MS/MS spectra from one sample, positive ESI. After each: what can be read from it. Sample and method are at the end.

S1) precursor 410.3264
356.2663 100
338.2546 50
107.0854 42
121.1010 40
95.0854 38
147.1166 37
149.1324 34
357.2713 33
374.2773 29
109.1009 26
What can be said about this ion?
Ion formula C24H44NO4+; adduct and structure open. Class: Steroids and steroid derivatives. Confidence 0.99. tR 5.8 min.
Peaks:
  m/z 95.0854 C7H11+
  m/z 107.0854 C8H11+
  m/z 109.1009 C8H13+
  m/z 121.1010 C9H13+
  m/z 147.1166 C11H15+
  m/z 149.1324 C11H17+

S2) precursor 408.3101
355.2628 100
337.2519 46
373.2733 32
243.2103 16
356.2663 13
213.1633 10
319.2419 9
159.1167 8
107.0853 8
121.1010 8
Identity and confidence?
[M+NH4]+ of C24H38O4; a weak lead is 7alpha-hydroxy-3-oxo-5beta-cholan-24-oate, CC(CCC(=O)O)C1CCC2C3C(O)CC4CC(=O)CCC4(C)C3CCC12C or something close to it. Class: Steroids and steroid derivatives. Confidence 0.67. tR 5.8 min.
Peaks:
  m/z 107.0853 C8H11+
  m/z 121.1010 C9H13+
  m/z 159.1167 C12H15+
  m/z 213.1633 C16H21+ (loss of C8H21NO4)
  m/z 243.2103 C18H27+ (loss of C6H15NO4)
  m/z 319.2419 C24H31+ (loss of H11NO4)
  m/z 337.2519 C24H33O+ (loss of H9NO3)
  m/z 355.2628 C24H35O2+ (loss of 2 H2O + NH3)
  m/z 373.2733 C24H37O3+ (loss of H2O + NH3)
Candidates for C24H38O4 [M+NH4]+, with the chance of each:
  0.30 Apocholic acid, CC(CCC(=O)O)C1CCC2=C3CCC4CC(O)CCC4(C)C3CC(O)C21C
  0.12 7alpha-hydroxy-3-oxo-5beta-cholan-24-oate, CC(CCC(=O)O)C1CCC2C3C(O)CC4CC(=O)CCC4(C)C3CCC12C
  0.58 none of these

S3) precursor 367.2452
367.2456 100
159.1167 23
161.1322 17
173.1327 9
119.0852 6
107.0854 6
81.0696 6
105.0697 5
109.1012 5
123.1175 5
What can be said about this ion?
Ion formula probably C21H35O5+. Confidence 0.67. tR 5.8 min.
Peaks:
  m/z 81.0696 C6H9+
  m/z 105.0697 C8H9+
  m/z 107.0854 C8H11+
  m/z 109.1012 C8H13+
  m/z 119.0852 C9H11+
  m/z 123.1175 C9H15+
  m/z 159.1167 C12H15+
  m/z 161.1322 C12H17+
  m/z 173.1327 C13H17+ (loss of C8H18O5)
  m/z 367.2456 precursor
Candidates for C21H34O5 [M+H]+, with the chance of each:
  0.06 CC12CCC(O)CC1CCC1C2C(O)CC2(C)C1CCC2(O)C(=O)CO
  0.04 Cortolone, CC12CCC(O)CC1CCC1C2C(=O)CC2(C)C1CCC2(O)C(O)CO
  0.90 none of these

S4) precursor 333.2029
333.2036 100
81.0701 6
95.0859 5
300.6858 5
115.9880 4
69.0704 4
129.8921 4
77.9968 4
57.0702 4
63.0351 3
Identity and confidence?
Ion formula probably C18H30NaO4+. tR 5.9 min.

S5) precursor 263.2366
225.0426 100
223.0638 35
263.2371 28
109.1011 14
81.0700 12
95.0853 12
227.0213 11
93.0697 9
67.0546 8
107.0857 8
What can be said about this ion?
Ion formula C18H31O+; adduct and structure open. Much of the strong signal is not assigned to this ion. tR 5.9 min.

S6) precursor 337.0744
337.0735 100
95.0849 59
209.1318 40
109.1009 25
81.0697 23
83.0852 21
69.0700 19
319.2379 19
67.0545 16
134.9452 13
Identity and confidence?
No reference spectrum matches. Formula: undetermined. By mass alone: 109.1009 C8H13+, 95.0849 C7H11+, 83.0852 C6H11+, 81.0697 C6H9+, 69.0700 C5H9+, 67.0545 C5H7+. tR 5.9 min.

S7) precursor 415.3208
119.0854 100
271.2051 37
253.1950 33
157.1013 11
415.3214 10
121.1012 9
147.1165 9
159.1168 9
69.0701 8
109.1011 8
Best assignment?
[M+H]+ of C27H42O3; best candidate, uncertain: diosgenin, CC1CCC2(OC1)OC1CC3C4CC=C5CC(O)CCC5(C)C4CCC3(C)C1C2C. Class: Prenol lipids. Confidence 0.62. tR 5.9 min.
Peaks:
  m/z 69.0701 C5H9+
  m/z 109.1011 C8H13+
  m/z 119.0854 C9H11+
  m/z 121.1012 C9H13+
  m/z 147.1165 C11H15+
  m/z 157.1013 C12H13+
  m/z 159.1168 C12H15+
  m/z 253.1950 C19H25+ (loss of C8H18O3)
  m/z 271.2051 C19H27O+ (loss of C8H16O2)
  m/z 415.3214 precursor
Candidates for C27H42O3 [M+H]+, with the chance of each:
  0.62 diosgenin, CC1CCC2(OC1)OC1CC3C4CC=C5CC(O)CCC5(C)C4CCC3(C)C1C2C
  0.09 CC1CCC2(OC1)OC1CC3C4CC(O)C5CC=CCC5(C)C4CCC3(C)C1C2C
  0.06 CC1CCC2(OC1)OC1CC3C4CC=C5CC(O)CCC5(C)C4CCC3C1(C)C2C
  0.04 CC1CCC2(OC1)OC1C(O)C3C4CCC5CC=CCC5(C)C4CCC3(C)C1C2C
  0.19 none of these

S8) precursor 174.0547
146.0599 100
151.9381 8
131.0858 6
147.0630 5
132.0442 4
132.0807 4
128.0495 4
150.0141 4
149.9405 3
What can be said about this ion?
Likely formula C10H7NO2 ([M+H]+, ion C10H8NO2+). A better scan would help confirm this. Confidence 0.81. tR 5.9 min.
Peaks:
  m/z 132.0442 C8H6NO+ (loss of C2H2O)
  m/z 146.0599 C9H8NO+ (loss of CO)
Candidates, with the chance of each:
  0.16 (2-oxo-2,3-dihydro-1H-indol-3-yl)acetic acid, O=C(O)CC1C(O)=Nc2ccccc21 as [M+H-H2O]+
  0.08 N-Phenylmaleimide, O=C1C=CC(=O)N1c1ccccc1 as [M+H]+
  0.04 2-quinolinecarboxylic acid, O=C(O)c1ccc2ccccc2n1 as [M+H]+
  0.72 none of these

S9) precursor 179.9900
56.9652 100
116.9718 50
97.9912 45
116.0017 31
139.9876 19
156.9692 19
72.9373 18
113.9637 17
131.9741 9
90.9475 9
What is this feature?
Likely inorganic or metal-containing ion. Confidence 0.80. tR 5.9 min.

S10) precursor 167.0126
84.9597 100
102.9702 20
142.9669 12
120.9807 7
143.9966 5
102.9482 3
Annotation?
Likely inorganic or metal-containing ion. Confidence 0.80. tR 6.0 min.

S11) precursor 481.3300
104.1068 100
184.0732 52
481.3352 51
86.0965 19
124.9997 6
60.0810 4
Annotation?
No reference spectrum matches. Formula: undetermined. By mass alone: 104.1068 C5H14NO+, 86.0965 C5H12N+. Possible markers: 104.1068 (choline). tR 6.0 min.

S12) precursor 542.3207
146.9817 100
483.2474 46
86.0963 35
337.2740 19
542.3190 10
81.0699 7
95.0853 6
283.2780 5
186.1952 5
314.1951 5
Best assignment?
Likely the lipid LPC 18:2 (C26H50NO7P, [M+Na]+). Confidence 0.80. tR 6.0 min.
Peaks:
  m/z 81.0699 C6H9+
  m/z 86.0963 C5H12N+
  m/z 95.0853 C7H11+
  m/z 146.9817 C2H5NaO4P+
  m/z 337.2740 C21H37O3+
  m/z 483.2474 C23H41NaO7P+ (loss of C3H9N)
  m/z 542.3190 precursor

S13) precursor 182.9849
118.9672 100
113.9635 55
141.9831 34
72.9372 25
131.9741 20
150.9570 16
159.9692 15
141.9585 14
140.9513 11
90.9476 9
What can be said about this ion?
Likely inorganic or metal-containing ion. Confidence 0.80. tR 6.0 min.

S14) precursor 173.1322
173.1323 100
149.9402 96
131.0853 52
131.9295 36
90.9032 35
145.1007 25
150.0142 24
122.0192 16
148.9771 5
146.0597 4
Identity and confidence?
Ion formula probably C13H17+. Much of the strong signal is not assigned to this ion. tR 6.0 min.

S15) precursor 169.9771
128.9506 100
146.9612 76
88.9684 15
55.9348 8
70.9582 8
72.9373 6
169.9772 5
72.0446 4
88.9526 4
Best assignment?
Likely inorganic or metal-containing ion. Confidence 0.80. tR 6.0 min.

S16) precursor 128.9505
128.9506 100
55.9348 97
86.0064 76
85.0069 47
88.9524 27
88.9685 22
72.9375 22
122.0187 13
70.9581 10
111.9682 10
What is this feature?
Likely inorganic or metal-containing ion. Confidence 0.80. tR 6.0 min.

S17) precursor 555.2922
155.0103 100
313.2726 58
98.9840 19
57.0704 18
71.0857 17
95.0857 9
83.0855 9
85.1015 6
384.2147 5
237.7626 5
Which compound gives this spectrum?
Tentatively the lipid LPI 16:0 (C25H49O12P, [M+H-H2O]+). Confidence 0.63. tR 6.1 min.
Peaks:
  m/z 57.0704 C4H9+
  m/z 71.0857 C5H11+
  m/z 83.0855 C6H11+
  m/z 85.1015 C6H13+
  m/z 95.0857 C7H11+
  m/z 98.9840 H4O4P+
  m/z 155.0103 C3H8O5P+
  m/z 313.2726 C19H37O3+

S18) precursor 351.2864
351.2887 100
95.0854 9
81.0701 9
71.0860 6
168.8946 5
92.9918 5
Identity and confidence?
Ion formula probably C20H40NaO3+. Confidence 0.54. tR 6.1 min.
Peaks:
  m/z 71.0860 C5H11+
  m/z 81.0701 C6H9+
  m/z 95.0854 C7H11+
  m/z 351.2887 precursor
Candidates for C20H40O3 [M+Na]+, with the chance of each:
  0.39 Glycol stearate, CCCCCCCCCCCCCCCCCC(=O)OCCO
  0.61 none of these

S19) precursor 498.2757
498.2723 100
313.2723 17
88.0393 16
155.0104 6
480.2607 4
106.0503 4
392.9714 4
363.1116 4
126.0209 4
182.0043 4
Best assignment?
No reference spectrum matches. Formula: undetermined. By mass alone: 106.0503 C3H8NO3+, 88.0393 C3H6NO2+. tR 6.1 min.

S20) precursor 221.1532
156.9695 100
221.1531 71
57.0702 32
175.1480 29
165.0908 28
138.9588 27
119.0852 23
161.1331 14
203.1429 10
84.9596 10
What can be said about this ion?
Ion formula C14H21O2+; adduct and structure open. tR 6.1 min.

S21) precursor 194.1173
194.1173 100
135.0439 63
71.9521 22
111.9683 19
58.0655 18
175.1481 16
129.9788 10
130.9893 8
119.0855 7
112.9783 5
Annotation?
Likely formula C11H16NO2 ([M]+, ion C11H16NO2+). Confidence 0.78. tR 6.1 min.
Peaks:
  m/z 58.0655 C3H8N+ (loss of C8H8O2)
  m/z 119.0855 C9H11+ (loss of C2H5NO2)
  m/z 135.0439 C8H7O2+ (loss of C3H9N)
  m/z 194.1173 precursor
Candidates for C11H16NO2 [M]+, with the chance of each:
  0.48 (4-carboxyphenyl)methyl-trimethylazanium, C[N+](C)(C)Cc1ccc(C(=O)O)cc1
  0.03 (3-carboxyphenyl)methyl-trimethylazanium, C[N+](C)(C)Cc1cccc(C(=O)O)c1
  0.49 none of these

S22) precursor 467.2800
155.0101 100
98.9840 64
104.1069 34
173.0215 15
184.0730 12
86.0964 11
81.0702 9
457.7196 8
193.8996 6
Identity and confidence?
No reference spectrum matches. Formula: undetermined. By mass alone: 104.1069 C5H14NO+, 86.0964 C5H12N+, 81.0702 C6H9+. Possible markers: 104.1069 (choline). tR 6.1 min.

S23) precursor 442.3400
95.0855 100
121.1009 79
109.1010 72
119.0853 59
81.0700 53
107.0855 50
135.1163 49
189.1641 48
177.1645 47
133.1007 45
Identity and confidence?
Ion formula probably C29H45O3+. What was isolated is the M+1 isotope of that ion. Confidence 0.79. tR 6.2 min.

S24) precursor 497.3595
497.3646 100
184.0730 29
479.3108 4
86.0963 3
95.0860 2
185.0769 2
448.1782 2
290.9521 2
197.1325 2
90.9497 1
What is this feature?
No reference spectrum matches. Formula: undetermined. By mass alone: 95.0860 C7H11+, 86.0963 C5H12N+. tR 6.2 min.

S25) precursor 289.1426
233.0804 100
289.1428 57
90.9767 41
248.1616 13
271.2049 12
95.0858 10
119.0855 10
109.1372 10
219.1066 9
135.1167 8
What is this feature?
Ion formula probably C17H21O4+. A better scan would help confirm this. Confidence 0.82. tR 6.2 min.
Peaks:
  m/z 95.0858 C7H11+ (loss of C10H10O4)
  m/z 119.0855 C9H11+ (loss of C8H10O4)
  m/z 135.1167 C10H15+ (loss of C7H6O4)
  m/z 233.0804 C13H13O4+ (loss of C4H8)
  m/z 289.1428 precursor

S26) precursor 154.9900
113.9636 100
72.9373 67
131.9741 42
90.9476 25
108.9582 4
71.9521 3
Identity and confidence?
Likely inorganic or metal-containing ion. Confidence 0.80. tR 6.2 min.

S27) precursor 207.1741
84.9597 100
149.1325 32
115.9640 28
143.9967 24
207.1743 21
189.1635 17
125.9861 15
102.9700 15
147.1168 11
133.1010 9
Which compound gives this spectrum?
Ion formula C14H23O+; adduct and structure open. Much of the strong signal is not assigned to this ion. tR 6.2 min.

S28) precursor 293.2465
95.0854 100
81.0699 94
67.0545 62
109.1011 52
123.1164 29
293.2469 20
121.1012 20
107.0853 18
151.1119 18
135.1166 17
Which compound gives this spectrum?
Tentatively the lipid FA 18:3 methyl ester (C19H32O2, [M+H]+). Confidence 0.84. tR 6.2 min.
Peaks:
  m/z 67.0545 C5H7+
  m/z 81.0699 C6H9+
  m/z 95.0854 C7H11+ (loss of C12H22O2)
  m/z 107.0853 C8H11+ (loss of C11H22O2)
  m/z 109.1011 C8H13+ (loss of C11H20O2)
  m/z 121.1012 C9H13+ (loss of C10H20O2)
  m/z 123.1164 C9H15+ (loss of C10H18O2)
  m/z 135.1166 C10H15+ (loss of C9H18O2)
  m/z 151.1119 C10H15O+ (loss of C9H18O)
  m/z 293.2469 precursor

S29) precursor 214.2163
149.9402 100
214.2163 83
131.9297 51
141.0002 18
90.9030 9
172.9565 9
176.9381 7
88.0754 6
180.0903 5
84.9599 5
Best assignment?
Likely inorganic or metal-containing ion. Confidence 0.80. tR 6.3 min.

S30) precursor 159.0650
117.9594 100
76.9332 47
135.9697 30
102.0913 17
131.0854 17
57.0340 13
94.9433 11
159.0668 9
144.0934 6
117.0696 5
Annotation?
Likely inorganic or metal-containing ion. A better scan would help confirm this. Confidence 0.78. tR 6.3 min.

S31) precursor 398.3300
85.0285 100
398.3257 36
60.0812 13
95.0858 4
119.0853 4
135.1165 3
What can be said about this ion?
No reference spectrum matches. Formula: undetermined. By mass alone: 85.0285 C4H5O2+, 60.0812 C3H10N+. Possible markers: 85.0285 (the acylcarnitine marker). tR 6.3 min.

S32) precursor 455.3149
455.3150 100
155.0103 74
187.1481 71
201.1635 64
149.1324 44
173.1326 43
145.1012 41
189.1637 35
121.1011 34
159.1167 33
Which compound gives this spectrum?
Ion formula C29H43O4+; adduct and structure open. Confidence 1.00. tR 6.3 min.
Peaks:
  m/z 121.1011 C9H13+
  m/z 145.1012 C11H13+
  m/z 149.1324 C11H17+
  m/z 159.1167 C12H15+
  m/z 173.1326 C13H17+
  m/z 187.1481 C14H19+
  m/z 189.1637 C14H21+
  m/z 201.1635 C15H21+
  m/z 455.3150 precursor

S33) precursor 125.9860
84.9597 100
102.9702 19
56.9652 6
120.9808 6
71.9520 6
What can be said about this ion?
Probably not a sample metabolite as such: calcium adduct ion, CaC3H4NO2+. Confidence 0.65. tR 6.4 min.

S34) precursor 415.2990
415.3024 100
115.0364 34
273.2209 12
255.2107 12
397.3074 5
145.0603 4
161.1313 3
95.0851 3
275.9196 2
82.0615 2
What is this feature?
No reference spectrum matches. Formula: undetermined. By mass alone: 145.0603 C5H9N2O3+, 95.0851 C7H11+. tR 6.4 min.

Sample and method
Species: Mus musculus
MS platform: Q Exactive
Preparation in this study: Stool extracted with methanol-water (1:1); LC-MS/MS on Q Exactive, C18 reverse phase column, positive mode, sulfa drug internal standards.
Time: post stress
Material: stool
Sleep: sleep deprivation
Strain: C57BL/6N
Latitude and longitude as deposited: 42.06 N, 87.67 W
Method: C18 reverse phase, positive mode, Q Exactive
Extract: methanol-water (1:1)
Treatment: MV
Title: ONR Primary - Stool
